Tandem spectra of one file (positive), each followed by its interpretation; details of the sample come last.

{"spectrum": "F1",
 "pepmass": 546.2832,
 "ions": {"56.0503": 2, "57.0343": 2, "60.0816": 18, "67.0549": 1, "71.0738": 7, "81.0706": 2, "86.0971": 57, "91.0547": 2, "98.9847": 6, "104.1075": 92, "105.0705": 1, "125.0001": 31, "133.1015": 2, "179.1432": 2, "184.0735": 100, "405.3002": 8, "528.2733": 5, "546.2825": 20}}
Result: Best ion formula, uncertain: C26H45NO9P+. The call may need more than this one scan. (p = 0.72). Energy setting: 27.5.

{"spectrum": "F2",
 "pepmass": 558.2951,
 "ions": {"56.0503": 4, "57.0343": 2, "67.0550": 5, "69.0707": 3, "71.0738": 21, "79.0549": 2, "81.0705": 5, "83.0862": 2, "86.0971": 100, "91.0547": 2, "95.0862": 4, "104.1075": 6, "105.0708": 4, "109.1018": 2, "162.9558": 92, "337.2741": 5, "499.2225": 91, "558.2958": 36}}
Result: Precursor loses C3H9N to 499.2225. Ion C26H50KNO7P+, likely [M+K]+ of C26H50NO7P; structure open. (p = 0.74). Energy setting: 27.5.

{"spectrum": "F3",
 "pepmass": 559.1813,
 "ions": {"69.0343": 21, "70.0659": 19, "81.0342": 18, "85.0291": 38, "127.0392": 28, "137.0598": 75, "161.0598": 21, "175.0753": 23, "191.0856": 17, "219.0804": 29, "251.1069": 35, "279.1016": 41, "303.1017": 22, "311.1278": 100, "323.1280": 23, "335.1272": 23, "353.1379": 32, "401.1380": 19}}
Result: Fragments with one fitting formula: 127.0392 C6H7O3+, 85.0291 C4H5O2+, 81.0342 C5H5O+. Formula: undetermined. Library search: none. Energy setting: 27.5.

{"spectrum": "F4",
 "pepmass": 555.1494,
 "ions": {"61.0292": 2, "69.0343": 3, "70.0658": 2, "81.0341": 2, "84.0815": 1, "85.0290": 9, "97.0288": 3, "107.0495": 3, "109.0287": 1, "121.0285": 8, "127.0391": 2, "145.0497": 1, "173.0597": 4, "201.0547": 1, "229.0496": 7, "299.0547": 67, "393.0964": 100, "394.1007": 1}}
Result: Ion C28H27O12+, likely [M+H]+ of C28H26O12; structure open. Energy setting: 27.5.

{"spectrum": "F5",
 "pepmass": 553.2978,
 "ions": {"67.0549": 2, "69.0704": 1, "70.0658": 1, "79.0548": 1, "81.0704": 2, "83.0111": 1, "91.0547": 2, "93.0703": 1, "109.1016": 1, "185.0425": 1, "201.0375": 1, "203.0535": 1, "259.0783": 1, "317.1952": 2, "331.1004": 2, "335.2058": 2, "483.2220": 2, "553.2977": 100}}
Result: Fragments with one fitting formula: 109.1016 C8H13+, 93.0703 C7H9+, 91.0547 C7H7+, 81.0704 C6H9+, 79.0548 C6H7+, 70.0658 C4H8N+, 69.0704 C5H9+, 67.0549 C5H7+. Possible markers: 91.0547 (benzyl or tropylium), 70.0658 (proline immonium). Formula: undetermined. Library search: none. Energy setting: 27.5.

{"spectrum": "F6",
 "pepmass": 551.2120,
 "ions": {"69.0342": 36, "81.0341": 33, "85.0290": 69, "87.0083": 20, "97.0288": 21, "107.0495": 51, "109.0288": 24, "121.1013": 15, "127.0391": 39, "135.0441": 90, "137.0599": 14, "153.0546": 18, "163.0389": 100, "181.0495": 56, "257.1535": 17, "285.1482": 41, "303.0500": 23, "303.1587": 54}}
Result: Fragments with one fitting formula: 153.0546 C8H9O3+, 127.0391 C6H7O3+, 109.0288 C6H5O2+, 107.0495 C7H7O+, 97.0288 C5H5O2+, 87.0083 C3H3O3+, 85.0290 C4H5O2+, 81.0341 C5H5O+. Formula: undetermined. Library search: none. Energy setting: 27.5.

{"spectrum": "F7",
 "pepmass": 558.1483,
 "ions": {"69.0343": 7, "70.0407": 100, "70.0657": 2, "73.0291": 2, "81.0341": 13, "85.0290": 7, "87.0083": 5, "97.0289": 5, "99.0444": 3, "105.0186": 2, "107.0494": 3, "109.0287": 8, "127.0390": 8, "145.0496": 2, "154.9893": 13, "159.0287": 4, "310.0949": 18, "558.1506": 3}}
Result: Fragments with one fitting formula: 127.0390 C6H7O3+, 109.0287 C6H5O2+, 85.0290 C4H5O2+, 81.0341 C5H5O+. Formula: undetermined. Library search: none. Energy setting: 27.5.

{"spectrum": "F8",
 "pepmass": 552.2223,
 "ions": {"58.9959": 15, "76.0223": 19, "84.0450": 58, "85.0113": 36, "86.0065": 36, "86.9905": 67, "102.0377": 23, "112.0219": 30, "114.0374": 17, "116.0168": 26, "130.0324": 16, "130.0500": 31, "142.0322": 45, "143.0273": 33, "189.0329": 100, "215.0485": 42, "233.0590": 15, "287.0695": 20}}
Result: Best ion formula, uncertain: C22H38N3O11S+. (p = 0.56). Energy setting: 27.5.

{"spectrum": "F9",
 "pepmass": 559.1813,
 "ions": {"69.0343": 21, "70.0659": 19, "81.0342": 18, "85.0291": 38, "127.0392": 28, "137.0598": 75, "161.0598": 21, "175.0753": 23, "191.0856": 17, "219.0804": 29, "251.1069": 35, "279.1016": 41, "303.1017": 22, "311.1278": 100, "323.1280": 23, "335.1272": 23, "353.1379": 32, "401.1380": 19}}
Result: Fragments with one fitting formula: 127.0392 C6H7O3+, 85.0291 C4H5O2+, 81.0342 C5H5O+. Formula: undetermined. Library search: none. Energy setting: 27.5.

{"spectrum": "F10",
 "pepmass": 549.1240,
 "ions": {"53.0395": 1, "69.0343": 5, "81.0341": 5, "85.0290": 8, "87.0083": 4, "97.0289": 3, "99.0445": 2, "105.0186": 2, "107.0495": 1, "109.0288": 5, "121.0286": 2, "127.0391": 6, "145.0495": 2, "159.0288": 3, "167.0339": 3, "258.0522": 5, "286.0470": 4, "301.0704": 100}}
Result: Ion C25H25O14+, likely [M+H]+ of C25H24O14; structure open. Energy setting: 27.5.

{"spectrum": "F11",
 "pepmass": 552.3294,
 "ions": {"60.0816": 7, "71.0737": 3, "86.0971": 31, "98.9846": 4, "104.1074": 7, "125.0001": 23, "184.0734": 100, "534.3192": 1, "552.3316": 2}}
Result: Fragments: 184.0734 C5H15NO4P+, 125.0001 C2H6O4P+, 104.1074 C5H14NO+, 86.0971 C5H12N+, 60.0816 C3H10N+. Tentatively the lipid LPC 18:2;O2 (C26H50NO9P, [M+H]+). (p = 0.89). Energy setting: 27.5.

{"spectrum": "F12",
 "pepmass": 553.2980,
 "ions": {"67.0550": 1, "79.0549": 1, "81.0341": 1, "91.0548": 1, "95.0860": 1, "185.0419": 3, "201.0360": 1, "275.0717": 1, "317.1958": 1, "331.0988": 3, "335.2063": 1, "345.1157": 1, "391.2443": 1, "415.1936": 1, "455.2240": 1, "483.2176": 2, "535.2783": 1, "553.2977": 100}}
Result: Peaks explained: 317.1958 C16H29O6+, 185.0419 C6H10NaO5+, 67.0550 C5H7+. Best ion formula, uncertain: C27H46NaO10+. (p = 0.82). Energy setting: 27.5.

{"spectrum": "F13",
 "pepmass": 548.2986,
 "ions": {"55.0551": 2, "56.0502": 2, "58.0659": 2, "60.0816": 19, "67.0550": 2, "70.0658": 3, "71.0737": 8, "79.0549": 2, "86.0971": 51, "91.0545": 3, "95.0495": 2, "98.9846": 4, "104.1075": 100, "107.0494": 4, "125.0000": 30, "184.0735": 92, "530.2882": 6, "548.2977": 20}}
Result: Best ion formula, uncertain: C26H47NO9P+. The call may need more than this one scan. (p = 0.68). Energy setting: 27.5.

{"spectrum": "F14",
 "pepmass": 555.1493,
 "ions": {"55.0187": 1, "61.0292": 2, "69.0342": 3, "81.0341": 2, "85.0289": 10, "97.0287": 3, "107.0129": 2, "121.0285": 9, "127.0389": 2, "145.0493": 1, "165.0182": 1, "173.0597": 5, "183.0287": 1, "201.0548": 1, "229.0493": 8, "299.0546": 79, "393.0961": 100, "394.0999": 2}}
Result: Ion C28H27O12+, likely [M+H]+ of C28H26O12; structure open. Energy setting: 27.5.

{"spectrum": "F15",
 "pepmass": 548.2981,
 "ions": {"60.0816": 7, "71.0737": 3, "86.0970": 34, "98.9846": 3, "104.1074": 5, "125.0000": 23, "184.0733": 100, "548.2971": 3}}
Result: Fragments with one fitting formula: 86.0970 C5H12N+. Candidate ion formulas, none certain: C26H47NO9P+ (85% of fragment height); C31H43NNaO6+ (85% of fragment height). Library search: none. Energy setting: 27.5.

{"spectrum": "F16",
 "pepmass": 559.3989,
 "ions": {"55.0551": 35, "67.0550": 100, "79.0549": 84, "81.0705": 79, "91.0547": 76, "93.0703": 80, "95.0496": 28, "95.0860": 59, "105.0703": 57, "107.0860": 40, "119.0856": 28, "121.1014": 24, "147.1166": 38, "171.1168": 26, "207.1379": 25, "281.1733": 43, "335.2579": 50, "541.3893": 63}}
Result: Precursor loses H2O to 541.3893. Best ion formula, uncertain: C34H55O6+. (p = 0.81). Energy setting: 27.5.

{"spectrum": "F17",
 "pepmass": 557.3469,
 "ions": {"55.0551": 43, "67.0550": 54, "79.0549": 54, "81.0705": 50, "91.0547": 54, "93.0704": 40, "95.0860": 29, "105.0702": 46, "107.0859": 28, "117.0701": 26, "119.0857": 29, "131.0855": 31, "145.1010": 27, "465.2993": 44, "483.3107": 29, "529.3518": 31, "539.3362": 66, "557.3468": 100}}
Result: Assigned ions: 91.0547 C7H7+, 79.0549 C6H7+, 67.0550 C5H7+. Composition C33H49O7+; not identified further. (p = 0.97). Energy setting: 27.5.

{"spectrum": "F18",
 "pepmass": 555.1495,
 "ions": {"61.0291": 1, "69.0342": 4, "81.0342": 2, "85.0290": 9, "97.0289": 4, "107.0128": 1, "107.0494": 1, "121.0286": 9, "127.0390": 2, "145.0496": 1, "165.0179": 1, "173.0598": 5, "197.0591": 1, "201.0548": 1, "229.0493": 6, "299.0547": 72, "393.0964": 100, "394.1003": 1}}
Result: Ion C28H27O12+, likely [M+H]+ of C28H26O12; structure open. Energy setting: 27.5.

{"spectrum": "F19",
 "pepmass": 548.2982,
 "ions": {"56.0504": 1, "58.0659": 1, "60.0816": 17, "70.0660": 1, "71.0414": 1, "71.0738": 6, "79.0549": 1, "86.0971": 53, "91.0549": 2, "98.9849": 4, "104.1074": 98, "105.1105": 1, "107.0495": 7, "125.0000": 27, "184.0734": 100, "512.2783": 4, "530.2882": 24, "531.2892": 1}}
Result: Precursor loses H2O to 530.2882. Best ion formula, uncertain: C26H47NO9P+. The call may need more than this one scan. (p = 0.72). Energy setting: 27.5.

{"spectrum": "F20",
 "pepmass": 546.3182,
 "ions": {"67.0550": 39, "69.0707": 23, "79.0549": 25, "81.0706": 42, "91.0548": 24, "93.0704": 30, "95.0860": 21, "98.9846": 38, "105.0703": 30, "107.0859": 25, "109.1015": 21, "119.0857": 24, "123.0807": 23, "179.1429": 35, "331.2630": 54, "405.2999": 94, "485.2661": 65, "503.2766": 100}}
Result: Precursor loses C2H8NO4P to 405.2999. Fragment formulas: 485.2661 C25H42O7P+, 405.2999 C25H41O4+. Ion C27H49NO8P+, likely [M+H]+ of C27H48NO8P; structure open. (p = 0.88). Energy setting: 27.5.
Chance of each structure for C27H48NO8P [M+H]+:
14% CCCCCc1oc(C=CCCCCCCCCC(=O)OCC(O)COP(=O)(O)OCCN)c(C)c1C (in silico)
3% CCCCCc1oc(C=CCCCCCCCCC(=O)OC(CO)COP(=O)(O)OCCN)c(C)c1C (in silico)
83% not listed

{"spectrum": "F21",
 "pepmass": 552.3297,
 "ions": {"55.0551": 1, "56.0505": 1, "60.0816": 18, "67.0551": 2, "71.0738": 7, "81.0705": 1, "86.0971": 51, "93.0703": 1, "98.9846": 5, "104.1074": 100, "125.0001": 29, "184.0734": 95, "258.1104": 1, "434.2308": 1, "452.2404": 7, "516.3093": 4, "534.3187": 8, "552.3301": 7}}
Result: Tentatively the lipid LPC 18:2;O2 (C26H50NO9P, [M+H]+). (p = 0.90). Energy setting: 27.5.

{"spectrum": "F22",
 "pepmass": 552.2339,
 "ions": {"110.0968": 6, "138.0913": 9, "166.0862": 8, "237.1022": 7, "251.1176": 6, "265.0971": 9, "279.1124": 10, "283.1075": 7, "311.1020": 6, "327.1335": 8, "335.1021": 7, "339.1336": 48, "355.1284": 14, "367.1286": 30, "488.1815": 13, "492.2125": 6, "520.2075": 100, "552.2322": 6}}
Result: Ion C29H34N3O8+, likely [M+H]+ of C29H33N3O8; structure open. Energy setting: 27.5.

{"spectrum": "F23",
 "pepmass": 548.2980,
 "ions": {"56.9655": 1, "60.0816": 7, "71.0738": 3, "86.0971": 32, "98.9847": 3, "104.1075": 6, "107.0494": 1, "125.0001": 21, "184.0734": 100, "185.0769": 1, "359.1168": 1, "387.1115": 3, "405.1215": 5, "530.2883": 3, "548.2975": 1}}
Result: Best ion formula, uncertain: C26H47NO9P+. The call may need more than this one scan. (p = 0.63). Energy setting: 27.5.

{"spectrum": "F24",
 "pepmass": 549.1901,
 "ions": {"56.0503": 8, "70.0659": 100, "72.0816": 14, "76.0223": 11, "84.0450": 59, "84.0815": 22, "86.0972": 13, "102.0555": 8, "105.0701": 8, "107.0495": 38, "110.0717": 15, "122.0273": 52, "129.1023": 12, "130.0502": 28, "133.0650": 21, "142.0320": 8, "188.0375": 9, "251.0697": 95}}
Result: Fragments with one fitting formula: 130.0502 C5H8NO3+, 129.1023 C6H13N2O+, 110.0717 C5H8N3+, 107.0495 C7H7O+, 105.0701 C8H9+, 86.0972 C5H12N+, 84.0815 C5H10N+, 84.0450 C4H6NO+. Possible markers: 110.0717 (histidine immonium), 84.0815 (lysine or pipecolate immonium), 84.0450 (glutamate or glutamine fragment). Formula: undetermined. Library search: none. Energy setting: 27.5.

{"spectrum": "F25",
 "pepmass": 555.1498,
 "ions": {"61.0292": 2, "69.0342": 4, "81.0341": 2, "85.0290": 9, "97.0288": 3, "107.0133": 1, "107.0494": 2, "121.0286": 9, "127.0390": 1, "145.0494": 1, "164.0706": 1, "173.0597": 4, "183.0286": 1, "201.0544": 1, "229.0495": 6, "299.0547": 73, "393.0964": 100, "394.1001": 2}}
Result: Fragment formulas: 229.0495 C13H9O4+, 173.0597 C11H9O2+, 121.0286 C7H5O2+, 85.0290 C4H5O2+. Ion C28H27O12+, likely [M+H]+ of C28H26O12; structure open. Energy setting: 27.5.

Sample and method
Study organism: Cucurbita moschata
MS platform: Q Exactive
Study: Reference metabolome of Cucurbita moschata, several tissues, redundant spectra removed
